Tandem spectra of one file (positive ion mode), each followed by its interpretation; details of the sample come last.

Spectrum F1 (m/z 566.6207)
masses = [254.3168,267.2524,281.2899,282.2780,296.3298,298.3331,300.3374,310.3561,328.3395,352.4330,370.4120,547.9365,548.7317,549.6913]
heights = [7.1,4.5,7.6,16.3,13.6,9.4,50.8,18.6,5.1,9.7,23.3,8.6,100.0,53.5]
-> Ion formula C38H80NO+; adduct and structure open. This scan alone may not settle the call. tR 68.5 min.

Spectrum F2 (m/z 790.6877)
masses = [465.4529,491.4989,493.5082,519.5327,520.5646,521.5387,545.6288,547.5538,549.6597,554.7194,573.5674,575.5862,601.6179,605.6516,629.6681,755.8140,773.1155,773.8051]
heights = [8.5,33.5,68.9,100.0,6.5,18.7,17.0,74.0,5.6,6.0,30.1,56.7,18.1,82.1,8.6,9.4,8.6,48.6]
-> Ion formula C49H92NO6+; adduct and structure open. This scan alone may not settle the call. tR 68.4 min.

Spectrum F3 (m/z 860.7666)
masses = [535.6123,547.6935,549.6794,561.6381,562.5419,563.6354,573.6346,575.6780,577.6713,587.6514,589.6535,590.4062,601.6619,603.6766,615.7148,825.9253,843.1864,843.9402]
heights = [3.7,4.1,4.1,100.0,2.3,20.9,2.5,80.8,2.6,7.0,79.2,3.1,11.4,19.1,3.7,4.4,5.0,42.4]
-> Tentative composition C54H102NO6+. tR 70.6 min.

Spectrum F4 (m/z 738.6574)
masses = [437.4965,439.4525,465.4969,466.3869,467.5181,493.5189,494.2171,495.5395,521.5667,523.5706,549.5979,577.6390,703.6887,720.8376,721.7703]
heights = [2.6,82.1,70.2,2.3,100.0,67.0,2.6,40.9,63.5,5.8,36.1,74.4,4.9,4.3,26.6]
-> Ion formula C45H88NO6+; adduct and structure open. This scan alone may not settle the call. tR 68.1 min.

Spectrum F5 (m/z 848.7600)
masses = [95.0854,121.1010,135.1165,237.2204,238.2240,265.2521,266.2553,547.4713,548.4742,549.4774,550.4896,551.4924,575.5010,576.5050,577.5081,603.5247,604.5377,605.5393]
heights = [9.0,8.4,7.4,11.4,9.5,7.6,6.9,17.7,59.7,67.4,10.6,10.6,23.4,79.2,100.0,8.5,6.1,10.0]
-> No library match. Formula: undetermined. Small ions: 135.1165 C10H15+, 121.1010 C9H13+, 95.0854 C7H11+. tR 70.2 min.

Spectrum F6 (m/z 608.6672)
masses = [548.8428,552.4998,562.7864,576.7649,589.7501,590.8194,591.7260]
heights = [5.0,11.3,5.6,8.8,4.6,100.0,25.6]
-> Likely inorganic or metal-containing ion. tR 68.4 min.

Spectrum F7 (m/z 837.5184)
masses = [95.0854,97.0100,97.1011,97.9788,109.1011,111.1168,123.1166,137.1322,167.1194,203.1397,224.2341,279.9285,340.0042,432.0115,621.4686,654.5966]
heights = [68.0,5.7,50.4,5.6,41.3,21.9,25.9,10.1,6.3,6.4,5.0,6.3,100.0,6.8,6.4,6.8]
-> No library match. Formula: undetermined. Small ions: 137.1322 C10H17+, 123.1166 C9H15+, 111.1168 C8H15+, 109.1011 C8H13+, 97.1011 C7H13+, 95.0854 C7H11+. tR 69.1 min.

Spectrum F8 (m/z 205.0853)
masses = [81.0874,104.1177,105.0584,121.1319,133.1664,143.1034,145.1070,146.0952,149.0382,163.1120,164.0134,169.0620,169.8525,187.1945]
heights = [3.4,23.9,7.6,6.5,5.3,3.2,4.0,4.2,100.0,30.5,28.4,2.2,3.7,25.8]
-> Tentative composition C12H13O3+. Much of the strong signal is not assigned to this ion. tR 69.5 min.

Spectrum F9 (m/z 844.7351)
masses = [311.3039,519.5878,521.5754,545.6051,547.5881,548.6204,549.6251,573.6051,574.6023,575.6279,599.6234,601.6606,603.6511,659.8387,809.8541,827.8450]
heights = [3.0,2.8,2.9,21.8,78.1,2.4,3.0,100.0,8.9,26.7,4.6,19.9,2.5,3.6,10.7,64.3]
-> Ion formula C53H98NO6+; adduct and structure open. This scan alone may not settle the call. tR 69.5 min.

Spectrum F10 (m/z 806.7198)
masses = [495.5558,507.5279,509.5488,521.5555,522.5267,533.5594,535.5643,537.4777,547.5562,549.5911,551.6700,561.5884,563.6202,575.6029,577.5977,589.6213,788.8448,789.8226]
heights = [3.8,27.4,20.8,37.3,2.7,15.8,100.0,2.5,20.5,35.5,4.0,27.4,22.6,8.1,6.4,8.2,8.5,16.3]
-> Ion formula C50H96NO6+; adduct and structure open. This scan alone may not settle the call. tR 69.8 min.

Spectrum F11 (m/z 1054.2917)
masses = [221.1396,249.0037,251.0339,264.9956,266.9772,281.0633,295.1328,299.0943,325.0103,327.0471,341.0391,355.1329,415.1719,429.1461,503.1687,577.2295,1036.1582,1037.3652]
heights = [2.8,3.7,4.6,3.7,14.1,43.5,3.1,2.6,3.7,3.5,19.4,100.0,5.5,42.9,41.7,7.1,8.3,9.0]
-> Likely siloxane background ion. This scan alone may not settle the call. tR 68.7 min.

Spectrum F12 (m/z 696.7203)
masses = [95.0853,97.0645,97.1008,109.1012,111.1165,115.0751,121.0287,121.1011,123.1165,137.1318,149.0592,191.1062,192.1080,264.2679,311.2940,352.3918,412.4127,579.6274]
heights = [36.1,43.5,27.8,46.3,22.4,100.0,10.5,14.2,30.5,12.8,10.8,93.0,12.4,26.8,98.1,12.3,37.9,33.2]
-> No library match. Tentative formulas, best first: C45H94NO3+ (89% of fragment height). Assuming C45H94NO3+: peaks explained: 412.4127 C26H54NO2+, 352.3918 C24H50N+, 311.2940 C20H39O2+, 264.2679 C18H34N+, 137.1318 C10H17+, 123.1165 C9H15+, 121.1011 C9H13+, 115.0751 C6H11O2+, 111.1165 C8H15+, 109.1012 C8H13+, 97.1008 C7H13+, 97.0645 C6H9O+, 95.0853 C7H11+. tR 68.9 min.

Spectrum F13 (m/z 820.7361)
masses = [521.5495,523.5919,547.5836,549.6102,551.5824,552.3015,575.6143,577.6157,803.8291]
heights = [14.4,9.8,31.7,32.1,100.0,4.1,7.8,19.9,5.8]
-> Tentative composition C51H98NO6+. This scan alone may not settle the call. tR 70.5 min.

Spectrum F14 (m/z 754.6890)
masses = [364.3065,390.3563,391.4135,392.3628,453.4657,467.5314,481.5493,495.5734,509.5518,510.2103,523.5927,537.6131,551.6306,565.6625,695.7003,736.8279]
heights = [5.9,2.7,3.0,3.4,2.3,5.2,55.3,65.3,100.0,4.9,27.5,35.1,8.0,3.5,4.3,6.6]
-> Tentative composition C46H92NO6+. tR 69.6 min.

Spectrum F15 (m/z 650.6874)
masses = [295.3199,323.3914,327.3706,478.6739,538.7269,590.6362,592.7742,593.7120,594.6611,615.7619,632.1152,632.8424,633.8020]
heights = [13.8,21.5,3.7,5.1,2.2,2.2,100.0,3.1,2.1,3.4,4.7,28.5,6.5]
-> Likely inorganic or metal-containing ion. tR 68.8 min.

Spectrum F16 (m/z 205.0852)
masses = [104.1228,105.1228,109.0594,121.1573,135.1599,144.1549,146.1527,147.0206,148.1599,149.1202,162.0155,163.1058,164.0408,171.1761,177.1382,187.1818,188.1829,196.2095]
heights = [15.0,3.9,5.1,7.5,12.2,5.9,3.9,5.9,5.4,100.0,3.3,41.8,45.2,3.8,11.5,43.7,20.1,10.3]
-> Ion formula C12H13O3+; adduct and structure open. This scan alone may not settle the call. Much of the strong signal is not assigned to this ion. tR 68.3 min.

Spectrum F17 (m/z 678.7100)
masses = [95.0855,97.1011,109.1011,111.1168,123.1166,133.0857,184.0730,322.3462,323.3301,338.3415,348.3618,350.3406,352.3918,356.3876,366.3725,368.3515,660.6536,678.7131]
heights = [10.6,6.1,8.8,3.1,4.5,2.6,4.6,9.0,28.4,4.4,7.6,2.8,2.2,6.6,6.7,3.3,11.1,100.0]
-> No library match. Formula: undetermined. Small ions: 133.0857 C6H13O3+, 123.1166 C9H15+, 111.1168 C8H15+, 109.1011 C8H13+, 97.1011 C7H13+, 95.0855 C7H11+. tR 69.0 min.

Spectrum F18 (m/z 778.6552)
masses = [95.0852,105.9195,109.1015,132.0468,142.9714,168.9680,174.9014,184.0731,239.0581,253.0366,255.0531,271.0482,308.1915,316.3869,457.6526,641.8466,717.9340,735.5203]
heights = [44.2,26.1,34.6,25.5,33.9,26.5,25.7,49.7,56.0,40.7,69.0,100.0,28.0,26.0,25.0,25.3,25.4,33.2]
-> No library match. Formula: undetermined. Small ions: 109.1015 C8H13+, 95.0852 C7H11+. tR 68.3 min.

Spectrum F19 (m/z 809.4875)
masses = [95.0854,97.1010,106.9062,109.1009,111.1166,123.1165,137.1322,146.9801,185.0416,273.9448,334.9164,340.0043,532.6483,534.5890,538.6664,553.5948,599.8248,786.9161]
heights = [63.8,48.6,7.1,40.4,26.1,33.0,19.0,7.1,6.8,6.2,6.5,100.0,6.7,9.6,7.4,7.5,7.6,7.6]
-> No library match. Formula: undetermined. Small ions: 137.1322 C10H17+, 123.1165 C9H15+, 111.1166 C8H15+, 109.1009 C8H13+, 97.1010 C7H13+, 95.0854 C7H11+. tR 67.9 min.

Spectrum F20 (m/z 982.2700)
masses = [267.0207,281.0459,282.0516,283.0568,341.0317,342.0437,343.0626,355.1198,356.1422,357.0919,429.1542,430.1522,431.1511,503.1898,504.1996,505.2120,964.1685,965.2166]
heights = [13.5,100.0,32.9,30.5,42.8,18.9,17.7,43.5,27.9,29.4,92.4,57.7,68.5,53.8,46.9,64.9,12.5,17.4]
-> Likely siloxane background ion. This scan alone may not settle the call. tR 67.9 min.

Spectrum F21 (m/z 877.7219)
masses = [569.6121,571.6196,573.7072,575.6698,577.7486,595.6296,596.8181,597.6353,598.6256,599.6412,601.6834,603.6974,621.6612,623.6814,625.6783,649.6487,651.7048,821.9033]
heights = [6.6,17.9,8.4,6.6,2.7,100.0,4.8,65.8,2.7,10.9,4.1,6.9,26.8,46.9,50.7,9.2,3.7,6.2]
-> Ion formula C55H98NaO6+; adduct and structure open. This scan alone may not settle the call. tR 70.6 min.

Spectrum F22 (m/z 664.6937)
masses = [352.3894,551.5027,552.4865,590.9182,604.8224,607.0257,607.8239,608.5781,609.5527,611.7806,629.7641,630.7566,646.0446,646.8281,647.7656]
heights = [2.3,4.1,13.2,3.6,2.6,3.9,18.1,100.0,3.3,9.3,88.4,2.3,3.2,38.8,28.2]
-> Tentative composition C44H90NO2+. This scan alone may not settle the call. Much of the strong signal is not assigned to this ion. tR 68.8 min.

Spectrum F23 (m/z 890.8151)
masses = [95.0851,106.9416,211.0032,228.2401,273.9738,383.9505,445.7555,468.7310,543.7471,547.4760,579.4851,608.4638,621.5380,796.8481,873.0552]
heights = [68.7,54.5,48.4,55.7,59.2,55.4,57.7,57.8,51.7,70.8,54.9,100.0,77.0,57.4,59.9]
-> Tentative composition C56H108NO6+. tR 70.3 min.

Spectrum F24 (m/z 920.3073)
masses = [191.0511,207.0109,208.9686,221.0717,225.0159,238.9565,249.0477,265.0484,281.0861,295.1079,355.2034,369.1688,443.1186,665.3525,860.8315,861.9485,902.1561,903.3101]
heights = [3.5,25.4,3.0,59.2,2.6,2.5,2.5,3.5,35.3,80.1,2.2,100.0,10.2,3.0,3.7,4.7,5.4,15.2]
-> Likely siloxane background ion. This scan alone may not settle the call. tR 67.9 min.

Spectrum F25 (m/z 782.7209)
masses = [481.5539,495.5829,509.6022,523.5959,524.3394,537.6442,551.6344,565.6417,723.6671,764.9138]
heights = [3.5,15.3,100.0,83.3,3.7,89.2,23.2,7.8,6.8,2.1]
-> Tentative composition C48H96NO6+. tR 70.3 min.

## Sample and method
Species: Homo sapiens
Acquired on: LTQ Orbitrap Velos
Time: 0 h
Extract: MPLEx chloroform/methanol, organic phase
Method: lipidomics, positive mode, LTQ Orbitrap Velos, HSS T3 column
Treatment: icMERS-CoV infection
Material: primary human airway epithelial cells
Data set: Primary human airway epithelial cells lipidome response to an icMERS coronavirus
